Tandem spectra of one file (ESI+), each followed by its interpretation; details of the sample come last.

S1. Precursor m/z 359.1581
86.0965 : 0.66 "C5H12N+"
87.0998 : 0.05
146.0579 : 0.03 "C7H9NNaO+"
199.1806 : 0.27
200.1844 : 0.06
203.0551 : 0.02
204.0633 : 0.44 "C9H11NNaO3+ (loss of C8H13NO2)"
206.0423 : 0.11 "C8H9NNaO4+ (loss of C9H15NO)"
221.0660 : 0.03
227.1756 : 0.09
228.1791 : 0.02
245.1859 : 0.03
327.1322 : 0.03 "C16H20N2NaO4+ (loss of CH4O)"
359.1581 : 1.00 "precursor"
Interpretation: C17H24N2NaO5+; most likely C17H24N2O5 as [M+Na]+. No structure assigned. It comes off at 3.1 min.

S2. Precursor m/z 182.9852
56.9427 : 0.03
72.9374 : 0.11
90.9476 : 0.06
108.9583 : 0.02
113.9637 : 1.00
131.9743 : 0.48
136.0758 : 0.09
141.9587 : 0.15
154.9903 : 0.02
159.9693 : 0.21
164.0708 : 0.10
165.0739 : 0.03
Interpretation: Likely inorganic or metal-containing ion. It comes off at 3.2 min.

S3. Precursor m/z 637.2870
140.0706 : 0.38 "C7H10NO2+"
148.0759 : 0.23 "C9H10NO+"
164.0708 : 0.60 "C9H10NO2+"
166.0864 : 0.81 "C9H12NO2+"
287.1382 : 0.17 "C16H19N2O3+"
311.1384 : 0.94 "C18H19N2O3+"
312.1450 : 0.28 "C15H22NO6+"
313.1541 : 0.32 "C18H21N2O3+"
337.1176 : 0.31 "C19H17N2O4+"
339.1340 : 0.26 "C19H19N2O4+"
385.1386 : 0.17 "C20H21N2O6+"
452.2184 : 1.00 "C25H30N3O5+ (loss of C8H11NO4)"
453.2209 : 0.18
478.1971 : 0.17 "C26H28N3O6+ (loss of C7H13NO3)"
Interpretation: Best ion formula, uncertain: C33H41N4O9+. It comes off at 3.1 min.

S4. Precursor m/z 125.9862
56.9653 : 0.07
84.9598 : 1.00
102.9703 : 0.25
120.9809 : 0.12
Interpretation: Likely calcium adduct ion: CaC3H4NO2+. It comes off at 3.2 min.

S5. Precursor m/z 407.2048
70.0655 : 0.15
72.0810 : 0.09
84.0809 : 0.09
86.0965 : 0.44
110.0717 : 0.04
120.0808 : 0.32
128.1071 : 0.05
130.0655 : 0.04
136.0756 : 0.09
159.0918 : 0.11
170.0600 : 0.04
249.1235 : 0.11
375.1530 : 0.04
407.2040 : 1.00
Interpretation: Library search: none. No formula scored well. Small ions: 159.0918 C10H11N2+, 130.0655 C9H8N+, 128.1071 C7H14NO+, 120.0808 C8H10N+, 86.0965 C5H12N+, 84.0809 C5H10N+, 72.0810 C4H10N+, 70.0655 C4H8N+. Possible markers: 159.0918 (tryptophan immonium), 120.0808 (phenylalanine immonium), 86.0965 (leucine or isoleucine immonium). It comes off at 3.1 min.

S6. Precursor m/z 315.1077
70.0654 : 0.05 "C4H8N+"
84.0810 : 0.08 "C5H10N+"
86.0966 : 0.15
123.0451 : 0.04 "C7H7O2+ (loss of C8H8N4O2)"
149.0597 : 0.40 "C9H9O2+ (loss of C6H6N4O2)"
159.0919 : 0.34 "C10H11N2+ (loss of C5H4N2O4)"
184.0874 : 0.29 "C11H10N3+ (loss of C4H5NO4)"
190.0498 : 0.05 "C10H8NO3+ (loss of C5H7N3O)"
214.0974 : 0.07 "C12H12N3O+ (loss of C3H3NO3)"
216.1132 : 0.06 "C12H14N3O+ (loss of C3HNO3)"
258.0875 : 0.40 "C13H12N3O3+ (loss of C2H3NO)"
272.1029 : 0.04 "C14H14N3O3+ (loss of HNCO)"
283.0826 : 0.26 "C14H11N4O3+ (loss of CH4O)"
315.1080 : 1.00 "precursor"
Interpretation: C15H15N4O4+; most likely C15H14N4O4 as [M+H]+. No structure assigned. A better scan would help confirm this. It comes off at 3.1 min.

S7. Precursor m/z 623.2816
70.0654 : 0.10 "C4H8N+"
72.0810 : 0.13 "C4H10N+"
74.0603 : 0.10 "C3H8NO+"
86.0966 : 0.23 "C5H12N+"
136.0758 : 0.79 "C8H10NO+"
146.0602 : 0.74 "C9H8NO+"
159.0916 : 0.27 "C10H11N2+"
188.0707 : 1.00 "C11H10NO2+"
205.0972 : 0.36 "C11H13N2O2+"
245.1287 : 0.11 "C14H17N2O2+"
273.1233 : 0.63 "C15H17N2O3+"
301.1188 : 0.10
306.1436 : 0.13
356.1618 : 0.09 "C19H22N3O4+"
Interpretation: Best ion formula, uncertain: C31H39N6O8+. It comes off at 3.1 min.

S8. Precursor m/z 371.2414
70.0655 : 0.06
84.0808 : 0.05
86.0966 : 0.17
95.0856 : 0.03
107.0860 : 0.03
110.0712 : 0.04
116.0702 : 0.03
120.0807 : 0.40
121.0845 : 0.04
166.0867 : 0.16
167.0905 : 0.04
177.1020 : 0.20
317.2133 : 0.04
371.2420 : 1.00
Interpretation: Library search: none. No formula scored well. Small ions: 120.0807 C8H10N+, 116.0702 C5H10NO2+, 110.0712 C5H8N3+, 107.0860 C8H11+, 95.0856 C7H11+, 86.0966 C5H12N+, 84.0808 C5H10N+, 70.0655 C4H8N+. Possible markers: 120.0807 (phenylalanine immonium), 86.0966 (leucine or isoleucine immonium). It comes off at 3.1 min.
